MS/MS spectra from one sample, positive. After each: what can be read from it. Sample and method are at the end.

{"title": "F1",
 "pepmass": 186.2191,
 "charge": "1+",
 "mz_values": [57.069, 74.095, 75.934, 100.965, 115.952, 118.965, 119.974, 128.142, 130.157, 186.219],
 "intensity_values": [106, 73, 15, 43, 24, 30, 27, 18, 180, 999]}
Neutral losses: C4H8 to 130.157. Fragments with one fitting formula: 57.069 C4H9+. No confident formula. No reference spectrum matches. RT 405 s.

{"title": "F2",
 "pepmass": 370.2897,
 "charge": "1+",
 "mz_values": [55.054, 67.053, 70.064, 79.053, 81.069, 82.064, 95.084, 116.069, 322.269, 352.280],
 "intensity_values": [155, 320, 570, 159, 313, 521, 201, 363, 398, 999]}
Neutral losses: H2O to 352.280. Fragments with one fitting formula: 67.053 C5H7+, 55.054 C4H7+. No confident formula. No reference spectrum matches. RT 405 s.

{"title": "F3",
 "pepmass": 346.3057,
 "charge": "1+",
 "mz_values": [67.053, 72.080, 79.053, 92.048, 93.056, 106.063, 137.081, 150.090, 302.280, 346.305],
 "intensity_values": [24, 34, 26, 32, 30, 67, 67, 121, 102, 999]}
Fragments with one fitting formula: 67.053 C5H7+. No confident formula. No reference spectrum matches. RT 411 s.

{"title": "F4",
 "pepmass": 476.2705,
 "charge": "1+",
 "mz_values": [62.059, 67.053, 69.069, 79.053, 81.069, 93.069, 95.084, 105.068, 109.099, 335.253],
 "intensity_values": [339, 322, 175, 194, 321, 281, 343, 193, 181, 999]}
Neutral losses: C2H8NO4P to 335.253. Fragments with one fitting formula: 67.053 C5H7+, 62.059 C2H8NO+. No confident formula. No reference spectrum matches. RT 411 s.

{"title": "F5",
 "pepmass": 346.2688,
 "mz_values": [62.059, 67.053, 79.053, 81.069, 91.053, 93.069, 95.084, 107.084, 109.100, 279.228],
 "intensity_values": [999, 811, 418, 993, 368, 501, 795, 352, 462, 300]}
Fragments with one fitting formula: 67.053 C5H7+, 62.059 C2H8NO+. No confident formula. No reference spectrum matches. RT 452 s.

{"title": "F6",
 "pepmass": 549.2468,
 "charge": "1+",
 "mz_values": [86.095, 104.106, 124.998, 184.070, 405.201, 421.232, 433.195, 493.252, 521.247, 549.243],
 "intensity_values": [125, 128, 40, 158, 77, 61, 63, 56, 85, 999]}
No confident formula. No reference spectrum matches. RT 480 s.

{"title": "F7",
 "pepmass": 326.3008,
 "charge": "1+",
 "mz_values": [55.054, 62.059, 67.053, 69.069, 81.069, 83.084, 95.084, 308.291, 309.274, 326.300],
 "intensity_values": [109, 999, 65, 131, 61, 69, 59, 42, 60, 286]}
Fragments with one fitting formula: 69.069 C5H9+, 67.053 C5H7+, 62.059 C2H8NO+, 55.054 C4H7+. No confident formula. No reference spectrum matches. RT 494 s.

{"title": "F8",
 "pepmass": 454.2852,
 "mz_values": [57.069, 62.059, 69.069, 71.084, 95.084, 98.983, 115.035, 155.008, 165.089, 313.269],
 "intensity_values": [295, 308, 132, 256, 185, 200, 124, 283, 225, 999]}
Fragments with one fitting formula: 69.069 C5H9+, 62.059 C2H8NO+, 57.069 C4H9+. No confident formula. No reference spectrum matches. RT 500 s.

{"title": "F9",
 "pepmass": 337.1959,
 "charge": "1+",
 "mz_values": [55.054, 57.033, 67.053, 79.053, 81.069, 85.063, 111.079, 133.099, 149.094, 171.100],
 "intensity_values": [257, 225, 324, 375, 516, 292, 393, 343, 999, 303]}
Fragments with one fitting formula: 67.053 C5H7+, 57.033 C3H5O+, 55.054 C4H7+. No confident formula. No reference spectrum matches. RT 518 s.

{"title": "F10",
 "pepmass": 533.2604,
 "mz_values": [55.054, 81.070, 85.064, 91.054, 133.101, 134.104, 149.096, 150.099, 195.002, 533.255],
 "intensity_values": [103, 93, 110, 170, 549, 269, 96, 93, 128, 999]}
Fragments with one fitting formula: 149.096 C10H13O+, 133.101 C10H13+, 91.054 C7H7+, 81.070 C6H9+, 55.054 C4H7+. No confident formula. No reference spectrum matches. RT 523 s.

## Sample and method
Sample origin: Mus musculus
Instrument: Q Exactive
Study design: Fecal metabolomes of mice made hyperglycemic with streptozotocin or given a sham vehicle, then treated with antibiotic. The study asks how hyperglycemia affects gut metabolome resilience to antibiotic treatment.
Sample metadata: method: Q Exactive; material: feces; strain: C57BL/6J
Study: Hyperglycemic Gut Antibiotic Resilience
